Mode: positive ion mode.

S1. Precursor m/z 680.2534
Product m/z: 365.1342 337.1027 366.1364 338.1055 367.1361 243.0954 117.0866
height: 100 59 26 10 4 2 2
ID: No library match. Candidate ion formulas, none certain: C32H42NO15+ 0.43. Eluted at 9.1 min.

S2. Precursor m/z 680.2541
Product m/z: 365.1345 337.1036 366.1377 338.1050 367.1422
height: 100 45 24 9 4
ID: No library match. Candidate ion formulas, none certain: C32H42NO15+ 0.40; C30H43NNaO15+ 0.09. Eluted at 11.5 min.

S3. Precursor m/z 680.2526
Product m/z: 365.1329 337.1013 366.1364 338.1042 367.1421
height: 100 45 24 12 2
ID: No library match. Candidate ion formulas, none certain: C32H42NO15+ 0.33. Eluted at 9.7 min.

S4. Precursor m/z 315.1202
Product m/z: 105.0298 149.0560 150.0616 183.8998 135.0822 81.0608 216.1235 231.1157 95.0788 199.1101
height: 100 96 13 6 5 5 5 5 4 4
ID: Ion C16H20NaO5+, likely [M+Na]+ of C16H20O5; structure open. A better scan would help confirm this. Estimated probability 0.74. Eluted at 8.8 min.
Structure candidates for C16H20O5 [M+Na]+, most likely first: 2-[2-(2-prop-2-ynoxyethoxy)ethoxy]ethyl benzoate, C#CCOCCOCCOCCOC(=O)c1ccccc1 0.31 | not listed 0.69
Fragment ions: 105.0298 C5H6NaO+ | 149.0560 C7H10NaO2+ (loss of C9H10O3)

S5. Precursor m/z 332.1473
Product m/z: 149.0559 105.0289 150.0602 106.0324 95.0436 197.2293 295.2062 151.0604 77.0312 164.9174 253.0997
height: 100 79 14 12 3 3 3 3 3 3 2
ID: Best ion formula, uncertain: C18H22NO5+. The call may need more than this one scan. Some main peaks are unassigned, so the spectrum may be mixed. Eluted at 9.2 min.

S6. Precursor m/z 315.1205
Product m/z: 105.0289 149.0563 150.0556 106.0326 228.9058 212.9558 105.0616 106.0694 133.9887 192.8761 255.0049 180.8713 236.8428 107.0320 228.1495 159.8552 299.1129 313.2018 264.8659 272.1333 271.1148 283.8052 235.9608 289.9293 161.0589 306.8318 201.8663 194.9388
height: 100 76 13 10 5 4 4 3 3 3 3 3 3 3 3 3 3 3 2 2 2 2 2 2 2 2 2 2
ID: Ion formula C18H19O5+; adduct and structure open. Some main peaks are unassigned, so the spectrum may be mixed. Eluted at 13.5 min.

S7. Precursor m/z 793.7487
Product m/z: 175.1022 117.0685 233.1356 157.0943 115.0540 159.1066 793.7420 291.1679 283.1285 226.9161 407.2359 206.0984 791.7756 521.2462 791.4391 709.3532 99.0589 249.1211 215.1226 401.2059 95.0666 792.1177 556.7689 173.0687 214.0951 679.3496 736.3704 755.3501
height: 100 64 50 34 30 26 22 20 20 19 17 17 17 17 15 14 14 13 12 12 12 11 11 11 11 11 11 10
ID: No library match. No formula scored well. Small ions: 117.0685 C9H9+, 115.0540 C9H7+. Eluted at 10.5 min.

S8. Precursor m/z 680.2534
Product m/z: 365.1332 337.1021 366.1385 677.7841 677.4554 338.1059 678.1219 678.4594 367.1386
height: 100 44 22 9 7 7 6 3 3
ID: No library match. Candidate ion formulas, none certain: C32H42NO15+ 0.23. Eluted at 11.2 min.

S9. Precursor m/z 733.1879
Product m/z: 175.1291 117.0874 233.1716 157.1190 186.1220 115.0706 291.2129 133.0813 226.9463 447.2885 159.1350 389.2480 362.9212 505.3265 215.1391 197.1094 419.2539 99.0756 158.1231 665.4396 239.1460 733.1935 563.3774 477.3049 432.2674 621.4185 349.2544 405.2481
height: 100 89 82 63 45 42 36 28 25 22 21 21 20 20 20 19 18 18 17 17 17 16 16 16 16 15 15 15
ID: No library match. No formula scored well. Eluted at 10.8 min.

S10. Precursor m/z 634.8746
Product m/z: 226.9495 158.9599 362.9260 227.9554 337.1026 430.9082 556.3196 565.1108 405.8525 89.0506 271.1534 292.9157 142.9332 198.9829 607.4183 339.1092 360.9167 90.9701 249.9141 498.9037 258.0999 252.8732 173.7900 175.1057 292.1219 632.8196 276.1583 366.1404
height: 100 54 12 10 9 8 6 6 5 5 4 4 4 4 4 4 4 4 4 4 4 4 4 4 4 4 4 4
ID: Likely inorganic or metal-containing ion. Estimated probability 0.80. Eluted at 13.3 min.

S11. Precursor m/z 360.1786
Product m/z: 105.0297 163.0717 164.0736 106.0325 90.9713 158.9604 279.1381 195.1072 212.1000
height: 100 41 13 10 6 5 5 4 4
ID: Best ion formula, uncertain: C20H26NO5+. The call may need more than this one scan. Some main peaks are unassigned, so the spectrum may be mixed. Eluted at 12.4 min.

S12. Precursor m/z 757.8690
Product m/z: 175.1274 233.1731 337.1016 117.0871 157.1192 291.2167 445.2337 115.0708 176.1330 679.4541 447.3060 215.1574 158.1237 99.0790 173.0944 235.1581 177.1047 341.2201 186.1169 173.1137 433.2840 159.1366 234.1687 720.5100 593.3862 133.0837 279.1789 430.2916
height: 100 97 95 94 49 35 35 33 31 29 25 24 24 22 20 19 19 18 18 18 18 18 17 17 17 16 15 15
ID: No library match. No formula scored well. Small ions: 159.1366 C9H19O2+. Eluted at 10.2 min.

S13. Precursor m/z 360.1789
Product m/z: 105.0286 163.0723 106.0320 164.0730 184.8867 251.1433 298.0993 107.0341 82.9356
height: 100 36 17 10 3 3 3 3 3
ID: Best ion formula, uncertain: C20H26NO5+. The call may need more than this one scan. Some main peaks are unassigned, so the spectrum may be mixed. Eluted at 9.2 min.

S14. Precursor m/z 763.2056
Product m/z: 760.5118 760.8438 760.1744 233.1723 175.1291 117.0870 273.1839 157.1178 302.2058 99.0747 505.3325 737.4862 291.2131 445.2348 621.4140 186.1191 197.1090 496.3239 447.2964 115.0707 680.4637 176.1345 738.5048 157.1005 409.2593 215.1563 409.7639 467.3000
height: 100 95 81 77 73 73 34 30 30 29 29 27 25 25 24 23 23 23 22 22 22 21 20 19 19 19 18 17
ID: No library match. No formula scored well. Small ions: 157.1005 C12H13+. Eluted at 11.8 min.

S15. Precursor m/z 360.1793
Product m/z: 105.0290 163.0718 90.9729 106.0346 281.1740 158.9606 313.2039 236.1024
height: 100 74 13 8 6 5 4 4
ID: Best ion formula, uncertain: C20H26NO5+. Some main peaks are unassigned, so the spectrum may be mixed. Eluted at 12.4 min.

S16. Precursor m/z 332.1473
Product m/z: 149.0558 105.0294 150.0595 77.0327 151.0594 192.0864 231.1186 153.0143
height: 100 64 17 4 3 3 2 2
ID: Best ion formula, uncertain: C18H22NO5+. The call may need more than this one scan. Some main peaks are unassigned, so the spectrum may be mixed. Eluted at 9.7 min.

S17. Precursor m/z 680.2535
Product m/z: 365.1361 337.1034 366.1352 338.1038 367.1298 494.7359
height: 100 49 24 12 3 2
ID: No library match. Candidate ion formulas, none certain: C32H42NO15+ 0.22. Eluted at 13.6 min.

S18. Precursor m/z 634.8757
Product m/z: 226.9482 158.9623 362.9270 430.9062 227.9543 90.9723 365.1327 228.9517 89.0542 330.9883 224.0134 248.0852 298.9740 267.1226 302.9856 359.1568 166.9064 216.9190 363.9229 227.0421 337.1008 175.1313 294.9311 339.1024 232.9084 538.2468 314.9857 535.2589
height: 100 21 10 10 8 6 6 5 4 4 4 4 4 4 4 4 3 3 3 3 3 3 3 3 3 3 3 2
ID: Likely inorganic or metal-containing ion. Estimated probability 0.80. Eluted at 13.3 min.

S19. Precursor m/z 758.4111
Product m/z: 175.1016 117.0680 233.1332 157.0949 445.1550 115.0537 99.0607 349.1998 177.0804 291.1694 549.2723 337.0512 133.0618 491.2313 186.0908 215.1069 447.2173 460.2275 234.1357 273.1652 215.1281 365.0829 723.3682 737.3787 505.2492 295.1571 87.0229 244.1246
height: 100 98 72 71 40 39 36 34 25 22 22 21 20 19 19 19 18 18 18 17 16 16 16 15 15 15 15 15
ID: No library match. No formula scored well. Neutral losses: H2O + NH3 to 723.3682. Small ions: 117.0680 C9H9+, 115.0537 C9H7+. Eluted at 10.6 min.

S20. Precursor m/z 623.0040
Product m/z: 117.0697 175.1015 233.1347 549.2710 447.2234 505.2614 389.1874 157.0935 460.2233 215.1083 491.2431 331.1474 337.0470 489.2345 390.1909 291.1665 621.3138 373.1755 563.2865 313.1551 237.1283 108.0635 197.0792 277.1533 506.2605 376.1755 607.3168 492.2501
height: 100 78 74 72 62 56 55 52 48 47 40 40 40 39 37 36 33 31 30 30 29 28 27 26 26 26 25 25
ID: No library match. No formula scored well. Small ions: 117.0697 C9H9+, 108.0635 C3H10NO3+. Eluted at 10.6 min.

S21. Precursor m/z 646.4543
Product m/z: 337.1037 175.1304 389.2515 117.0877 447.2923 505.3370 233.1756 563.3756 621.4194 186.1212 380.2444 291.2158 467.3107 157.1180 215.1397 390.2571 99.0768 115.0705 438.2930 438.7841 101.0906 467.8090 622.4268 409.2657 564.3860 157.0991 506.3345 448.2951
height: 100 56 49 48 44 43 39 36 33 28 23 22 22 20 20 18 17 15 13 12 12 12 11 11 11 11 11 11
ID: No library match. No formula scored well. Small ions: 157.0991 C12H13+. Eluted at 11.3 min.

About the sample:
Sample origin: Mus musculus
Mass spectrometer: maXis
Sample: material: feces; strain: C57BL/6NHsd
Data set: Letrozole Treated Mice Fecal Metabolome
Accession: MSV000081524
